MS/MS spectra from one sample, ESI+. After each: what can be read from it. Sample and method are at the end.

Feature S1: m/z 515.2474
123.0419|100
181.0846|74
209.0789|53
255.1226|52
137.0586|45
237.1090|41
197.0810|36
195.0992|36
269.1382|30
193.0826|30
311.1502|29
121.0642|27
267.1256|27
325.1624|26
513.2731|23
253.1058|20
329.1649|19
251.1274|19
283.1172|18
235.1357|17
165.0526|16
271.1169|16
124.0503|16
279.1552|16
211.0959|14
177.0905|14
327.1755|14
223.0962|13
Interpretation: Ion formula probably C23H40NaO11+. This scan alone may not settle the call. Retention time: 7.8 min.
Peak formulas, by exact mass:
- 327.1755: C15H28NaO6+
- 311.1502: C16H23O6+
- 283.1172: C14H19O6+
- 279.1552: C14H24NaO4+
- 271.1169: C13H19O6+
- 269.1382: C14H21O5+
- 251.1274: C14H19O4+
- 223.0962: C12H15O4+
- 211.0959: C11H15O4+
- 193.0826: C9H14NaO3+

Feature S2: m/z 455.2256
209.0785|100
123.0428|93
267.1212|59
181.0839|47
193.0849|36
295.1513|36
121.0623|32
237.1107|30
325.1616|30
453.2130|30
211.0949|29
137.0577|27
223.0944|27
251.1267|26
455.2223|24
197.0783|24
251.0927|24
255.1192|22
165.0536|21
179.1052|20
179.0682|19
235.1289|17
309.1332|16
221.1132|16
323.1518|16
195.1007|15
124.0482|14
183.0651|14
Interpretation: Likely formula C21H36O9 ([M+Na]+, ion C21H36NaO9+). This scan alone may not settle the call. Retention time: 7.9 min.
Peak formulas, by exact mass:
- 455.2223: C21H36NaO9+ (precursor)
- 221.1132: C11H18NaO3+
- 193.0849: C11H13O3+

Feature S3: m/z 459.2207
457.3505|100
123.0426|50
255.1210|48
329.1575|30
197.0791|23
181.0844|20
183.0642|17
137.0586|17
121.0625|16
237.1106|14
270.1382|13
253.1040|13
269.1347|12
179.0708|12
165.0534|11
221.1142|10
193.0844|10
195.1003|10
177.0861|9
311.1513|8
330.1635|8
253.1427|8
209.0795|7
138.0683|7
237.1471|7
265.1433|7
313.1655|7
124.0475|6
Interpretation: Ion formula probably C20H36NaO10+. Retention time: 7.9 min.
Peak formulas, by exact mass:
- 313.1655: C16H25O6+
- 269.1347: C12H22NaO5+
- 253.1427: C14H21O4+
- 253.1040: C11H18NaO5+
- 221.1142: C11H18NaO3+

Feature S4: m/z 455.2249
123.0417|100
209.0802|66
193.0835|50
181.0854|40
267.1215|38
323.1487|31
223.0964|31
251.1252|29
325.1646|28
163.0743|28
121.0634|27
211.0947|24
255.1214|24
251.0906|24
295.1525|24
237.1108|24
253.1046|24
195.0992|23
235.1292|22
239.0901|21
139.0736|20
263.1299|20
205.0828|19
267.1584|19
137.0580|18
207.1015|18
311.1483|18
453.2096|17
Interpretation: Likely formula C21H36O9 ([M+Na]+, ion C21H36NaO9+). This scan alone may not settle the call. Retention time: 7.9 min.
Peak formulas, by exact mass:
- 325.1646: C17H25O6+
- 267.1584: C15H23O4+
- 223.0964: C12H15O4+
- 207.1015: C12H15O3+
- 205.0828: C10H14NaO3+
- 193.0835: C9H14NaO3+
- 163.0743: C10H11O2+
- 139.0736: C6H12NaO2+

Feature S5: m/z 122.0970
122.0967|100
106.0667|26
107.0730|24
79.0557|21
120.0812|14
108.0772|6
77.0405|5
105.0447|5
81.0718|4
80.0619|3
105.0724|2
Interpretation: Ion formula probably C8H12N+. This scan alone may not settle the call. Retention time: 7.9 min.

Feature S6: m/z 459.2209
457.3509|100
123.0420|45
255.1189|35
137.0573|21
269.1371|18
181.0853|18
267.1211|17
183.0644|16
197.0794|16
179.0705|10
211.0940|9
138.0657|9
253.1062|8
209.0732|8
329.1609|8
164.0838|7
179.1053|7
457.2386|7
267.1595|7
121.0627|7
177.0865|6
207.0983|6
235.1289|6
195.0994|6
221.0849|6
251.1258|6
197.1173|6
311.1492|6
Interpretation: Reads as magnesium adduct ion (MgC16H38N3O8Cl+). Retention time: 7.9 min.

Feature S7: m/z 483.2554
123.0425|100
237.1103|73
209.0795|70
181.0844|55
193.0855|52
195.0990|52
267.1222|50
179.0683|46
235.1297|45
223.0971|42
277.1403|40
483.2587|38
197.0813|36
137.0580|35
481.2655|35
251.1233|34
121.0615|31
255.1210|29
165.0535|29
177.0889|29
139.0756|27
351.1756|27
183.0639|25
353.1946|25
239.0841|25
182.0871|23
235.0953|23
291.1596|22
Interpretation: Ion formula probably C23H40NaO9+. This scan alone may not settle the call. Retention time: 7.9 min.
Peak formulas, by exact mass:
- 483.2587: C23H40NaO9+ (precursor)
- 351.1756: C17H28NaO6+
- 277.1403: C14H22NaO4+
- 251.1233: C12H20NaO4+
- 223.0971: C12H15O4+
- 193.0855: C11H13O3+
- 139.0756: C8H11O2+

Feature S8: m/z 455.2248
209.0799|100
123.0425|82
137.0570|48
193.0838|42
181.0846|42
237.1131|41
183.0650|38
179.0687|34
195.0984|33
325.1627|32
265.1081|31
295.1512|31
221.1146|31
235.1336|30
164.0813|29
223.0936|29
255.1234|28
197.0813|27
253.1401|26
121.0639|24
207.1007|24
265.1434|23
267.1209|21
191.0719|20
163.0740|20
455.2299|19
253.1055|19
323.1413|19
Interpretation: Likely formula C21H36O9 ([M+Na]+, ion C21H36NaO9+). This scan alone may not settle the call. Retention time: 7.9 min.
Peak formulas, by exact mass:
- 265.1434: C15H21O4+
- 253.1401: C12H22NaO4+
- 223.0936: C10H16NaO4+
- 221.1146: C11H18NaO3+
- 207.1007: C12H15O3+
- 193.0838: C9H14NaO3+
- 163.0740: C10H11O2+

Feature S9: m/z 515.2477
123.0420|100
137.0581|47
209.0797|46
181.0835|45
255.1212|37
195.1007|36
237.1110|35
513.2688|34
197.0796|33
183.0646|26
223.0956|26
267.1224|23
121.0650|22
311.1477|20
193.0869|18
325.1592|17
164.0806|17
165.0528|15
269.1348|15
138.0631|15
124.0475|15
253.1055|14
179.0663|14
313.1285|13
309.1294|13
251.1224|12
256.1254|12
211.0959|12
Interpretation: Ion formula probably C23H40NaO11+. This scan alone may not settle the call. Retention time: 7.9 min.
Peak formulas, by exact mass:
- 325.1592: C15H26NaO6+
- 313.1285: C15H21O7+
- 309.1294: C14H22NaO6+
- 269.1348: C12H22NaO5+
- 223.0956: C12H15O4+
- 211.0959: C11H15O4+
- 193.0869: C11H13O3+

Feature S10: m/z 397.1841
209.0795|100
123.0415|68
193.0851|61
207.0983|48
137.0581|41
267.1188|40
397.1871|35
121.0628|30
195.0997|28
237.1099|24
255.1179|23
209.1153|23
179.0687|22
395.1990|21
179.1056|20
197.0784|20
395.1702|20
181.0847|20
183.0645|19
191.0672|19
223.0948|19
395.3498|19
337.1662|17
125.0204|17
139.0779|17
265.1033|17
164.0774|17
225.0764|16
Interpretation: Likely formula C18H30O8 ([M+Na]+, ion C18H30NaO8+). This scan alone may not settle the call. Retention time: 8.0 min.
Peak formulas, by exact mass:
- 397.1871: C18H30NaO8+ (precursor)
- 337.1662: C18H25O6+
- 265.1033: C12H18NaO5+
- 225.0764: C11H13O5+
- 207.0983: C10H16NaO3+
- 193.0851: C11H13O3+
- 191.0672: C9H12NaO3+
- 179.1056: C11H15O2+
- 125.0204: C4H6NaO3+

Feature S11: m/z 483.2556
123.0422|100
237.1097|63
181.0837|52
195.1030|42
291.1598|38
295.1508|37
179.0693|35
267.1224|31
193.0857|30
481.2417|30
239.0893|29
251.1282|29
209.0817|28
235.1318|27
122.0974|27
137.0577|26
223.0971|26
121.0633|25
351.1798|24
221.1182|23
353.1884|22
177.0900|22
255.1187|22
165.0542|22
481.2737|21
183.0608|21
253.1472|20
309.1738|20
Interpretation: Ion formula probably C23H40NaO9+. This scan alone may not settle the call. Retention time: 8.0 min.
Peak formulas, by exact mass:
- 351.1798: C17H28NaO6+
- 251.1282: C14H19O4+
- 223.0971: C12H15O4+
- 221.1182: C13H17O3+
- 193.0857: C11H13O3+

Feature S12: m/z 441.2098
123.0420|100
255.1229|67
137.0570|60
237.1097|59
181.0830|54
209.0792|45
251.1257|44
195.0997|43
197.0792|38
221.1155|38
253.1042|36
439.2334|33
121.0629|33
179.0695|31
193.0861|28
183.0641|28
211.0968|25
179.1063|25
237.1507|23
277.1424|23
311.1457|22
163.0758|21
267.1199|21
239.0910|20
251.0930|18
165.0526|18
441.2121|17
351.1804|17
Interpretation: Likely formula C20H34O9 ([M+Na]+, ion C20H34NaO9+). This scan alone may not settle the call. Retention time: 8.0 min.
Peak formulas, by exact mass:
- 441.2121: C20H34NaO9+ (precursor)
- 351.1804: C19H27O6+
- 277.1424: C14H22NaO4+
- 253.1042: C11H18NaO5+
- 239.0910: C12H15O5+
- 211.0968: C11H15O4+
- 193.0861: C11H13O3+
- 179.1063: C11H15O2+
- 163.0758: C10H11O2+

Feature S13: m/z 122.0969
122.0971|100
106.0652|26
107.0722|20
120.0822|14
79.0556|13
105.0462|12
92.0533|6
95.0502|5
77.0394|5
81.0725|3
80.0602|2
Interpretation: Ion formula probably C8H12N+. This scan alone may not settle the call. Retention time: 8.0 min.

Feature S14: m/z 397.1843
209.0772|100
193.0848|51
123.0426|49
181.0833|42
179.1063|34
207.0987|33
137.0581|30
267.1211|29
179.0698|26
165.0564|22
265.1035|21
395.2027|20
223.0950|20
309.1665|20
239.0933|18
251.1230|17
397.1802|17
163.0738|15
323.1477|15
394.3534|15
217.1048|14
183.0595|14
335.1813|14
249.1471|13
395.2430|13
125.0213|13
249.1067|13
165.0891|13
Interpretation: Ion formula probably C20H29O8+. This scan alone may not settle the call. Retention time: 8.0 min.

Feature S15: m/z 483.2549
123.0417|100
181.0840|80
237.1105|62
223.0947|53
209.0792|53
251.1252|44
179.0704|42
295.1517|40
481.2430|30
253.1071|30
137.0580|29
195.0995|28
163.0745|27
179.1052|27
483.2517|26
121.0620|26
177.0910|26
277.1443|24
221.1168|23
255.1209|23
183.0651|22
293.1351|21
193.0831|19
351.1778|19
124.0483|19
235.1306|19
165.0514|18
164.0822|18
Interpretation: No annotation. Retention time: 8.0 min.

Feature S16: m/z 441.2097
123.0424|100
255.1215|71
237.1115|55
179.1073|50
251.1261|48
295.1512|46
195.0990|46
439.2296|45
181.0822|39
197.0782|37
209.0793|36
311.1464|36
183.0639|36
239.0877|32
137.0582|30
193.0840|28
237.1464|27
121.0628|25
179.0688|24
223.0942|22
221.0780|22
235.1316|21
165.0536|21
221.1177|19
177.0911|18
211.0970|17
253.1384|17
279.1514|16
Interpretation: Likely formula C20H34O9 ([M+Na]+, ion C20H34NaO9+). This scan alone may not settle the call. Retention time: 8.0 min.
Peak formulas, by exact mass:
- 295.1512: C14H24NaO5+
- 253.1384: C12H22NaO4+
- 239.0877: C10H16NaO5+
- 221.1177: C13H17O3+
- 221.0780: C10H14NaO4+
- 211.0970: C11H15O4+
- 179.1073: C11H15O2+

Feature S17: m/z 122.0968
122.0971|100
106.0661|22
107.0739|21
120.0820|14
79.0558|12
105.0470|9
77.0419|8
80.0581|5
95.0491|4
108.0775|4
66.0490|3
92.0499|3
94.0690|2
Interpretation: Ion formula C8H12N+; adduct and structure open. This scan alone may not settle the call. Retention time: 8.0 min.

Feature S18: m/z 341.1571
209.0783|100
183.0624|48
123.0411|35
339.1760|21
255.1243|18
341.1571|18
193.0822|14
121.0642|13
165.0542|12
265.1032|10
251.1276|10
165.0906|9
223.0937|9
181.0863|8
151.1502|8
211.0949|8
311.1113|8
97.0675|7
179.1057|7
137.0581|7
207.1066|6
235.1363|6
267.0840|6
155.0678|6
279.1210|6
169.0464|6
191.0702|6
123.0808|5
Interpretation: Ion formula probably C15H26NaO7+. This spectrum alone may not be enough to confirm it. Retention time: 8.0 min.
Peak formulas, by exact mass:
- 341.1571: C15H26NaO7+ (precursor)
- 311.1113: C13H20NaO7+
- 267.0840: C11H16NaO6+
- 265.1032: C12H18NaO5+
- 251.1276: C14H19O4+
- 223.0937: C10H16NaO4+
- 193.0822: C9H14NaO3+
- 179.1057: C11H15O2+
- 169.0464: C6H10NaO4+
- 165.0906: C10H13O2+
- 155.0678: C6H12NaO3+

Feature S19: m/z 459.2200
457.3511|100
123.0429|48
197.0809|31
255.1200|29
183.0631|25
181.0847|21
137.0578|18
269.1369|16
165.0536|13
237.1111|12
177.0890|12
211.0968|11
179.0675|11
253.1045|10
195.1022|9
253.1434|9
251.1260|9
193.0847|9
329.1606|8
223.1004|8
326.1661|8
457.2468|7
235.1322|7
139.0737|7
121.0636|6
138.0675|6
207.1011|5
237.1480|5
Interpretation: Reads as magnesium adduct ion (MgC16H38N3O8Cl+). Retention time: 8.0 min.

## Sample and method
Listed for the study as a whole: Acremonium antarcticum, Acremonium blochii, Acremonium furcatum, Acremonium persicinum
Mass spectrometer: impact HD
Preparation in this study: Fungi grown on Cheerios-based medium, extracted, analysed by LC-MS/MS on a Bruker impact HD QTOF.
Medium: Cheerios-based medium
Method: LC-MS/MS, Bruker impact HD
Project: Metabolomic fungi samples grown on a Cheerios-based medium
Repository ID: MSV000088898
